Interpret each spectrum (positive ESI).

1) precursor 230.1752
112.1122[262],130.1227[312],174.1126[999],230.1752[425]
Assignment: [M+H]+ of C12H23NO3, probably Icaridin, CCC(C)OC(=O)N1CCCCC1CCO. Class: Piperidines. tR 4.8 min.
Chance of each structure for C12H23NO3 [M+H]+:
Icaridin, CCC(C)OC(=O)N1CCCCC1CCO, p=0.81
other, p=0.19
Annotated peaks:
112.1122 C7H14N+
130.1227 C7H16NO+ from *N1CCCCC1CCO
174.1126 C8H16NO3+ from *OC(=O)N1CCCCC1CCO
230.1752 precursor

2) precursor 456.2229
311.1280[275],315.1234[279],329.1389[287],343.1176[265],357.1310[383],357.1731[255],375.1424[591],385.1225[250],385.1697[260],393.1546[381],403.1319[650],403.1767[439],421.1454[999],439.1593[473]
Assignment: C22H34NO9+; most likely C22H30O9 as [M+NH4]+. No structure assigned. tR 4.9 min.

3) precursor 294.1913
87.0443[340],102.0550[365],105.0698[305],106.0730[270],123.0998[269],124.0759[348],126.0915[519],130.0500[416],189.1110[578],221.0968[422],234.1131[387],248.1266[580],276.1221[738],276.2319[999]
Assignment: Best ion formula, uncertain: C13H28NO6+. This scan alone may not settle the call. tR 4.9 min.

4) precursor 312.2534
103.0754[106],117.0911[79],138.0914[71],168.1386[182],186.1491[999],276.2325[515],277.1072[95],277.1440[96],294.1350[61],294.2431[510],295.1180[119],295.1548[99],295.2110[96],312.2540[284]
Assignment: C18H34NO3+; most likely C18H33NO3 as [M+H]+. No structure assigned. tR 4.9 min.
Annotated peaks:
103.0754 C5H11O2+
117.0911 C6H13O2+
138.0914 C8H12NO+
168.1386 C10H18NO+
186.1491 C10H20NO2+
276.2325 C18H30NO+
294.2431 C18H32NO2+
312.2540 precursor

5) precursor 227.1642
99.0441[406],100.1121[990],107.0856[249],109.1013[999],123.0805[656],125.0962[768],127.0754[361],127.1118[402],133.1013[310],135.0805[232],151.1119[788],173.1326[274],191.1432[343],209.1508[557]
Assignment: C13H23O3+; most likely C13H22O3 as [M+H]+. No structure assigned. tR 5.0 min.
Chance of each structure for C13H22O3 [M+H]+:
6,6-dimethyl-2,5,10-undecanetrione, CC(=O)CCCC(C)(C)C(=O)CCC(C)=O, p=0.19
other, p=0.81
Annotated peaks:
99.0441 C5H7O2+
107.0856 C8H11+
109.1013 C8H13+
123.0805 C8H11O+
125.0962 C8H13O+
127.0754 C7H11O2+
127.1118 C8H15O+
133.1013 C10H13+
151.1119 C10H15O+
173.1326 C13H17+
191.1432 C13H19O+

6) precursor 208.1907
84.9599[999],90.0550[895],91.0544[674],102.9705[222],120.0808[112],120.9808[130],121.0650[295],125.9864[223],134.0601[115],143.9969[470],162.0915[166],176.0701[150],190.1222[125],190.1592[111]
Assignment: Best ion formula, uncertain: C10H26NO3+. The call may need more than this one scan. Some main peaks are unassigned, so the spectrum may be mixed. tR 5.0 min.

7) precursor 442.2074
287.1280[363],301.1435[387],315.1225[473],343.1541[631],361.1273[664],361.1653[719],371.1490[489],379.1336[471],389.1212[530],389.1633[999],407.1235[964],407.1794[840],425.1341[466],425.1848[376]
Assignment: The ion is C21H32NO9+. This scan alone may not settle the call. tR 5.0 min.

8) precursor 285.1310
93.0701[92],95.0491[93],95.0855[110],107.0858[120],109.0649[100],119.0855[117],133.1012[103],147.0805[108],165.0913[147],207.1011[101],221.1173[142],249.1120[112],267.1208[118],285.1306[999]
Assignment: C12H22NaO6+; most likely C12H22O6 as [M+Na]+. No structure assigned. This ion alone may not settle the call. tR 5.1 min.
Annotated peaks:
93.0701 C7H9+
95.0491 C6H7O+
95.0855 C7H11+
107.0858 C8H11+
109.0649 C7H9O+
119.0855 C9H11+
133.1012 C10H13+
147.0805 C10H11O+
165.0913 C10H13O2+
207.1011 C12H15O3+
267.1208 C12H20NaO5+
285.1306 precursor

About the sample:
Source given for the study: environmental samples
Mass spectrometer: Q Exactive
This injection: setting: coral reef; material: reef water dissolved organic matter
Title: Moorea2021 Diel PearlJam Recharge
Keywords: Coral reefs, DOM
MassIVE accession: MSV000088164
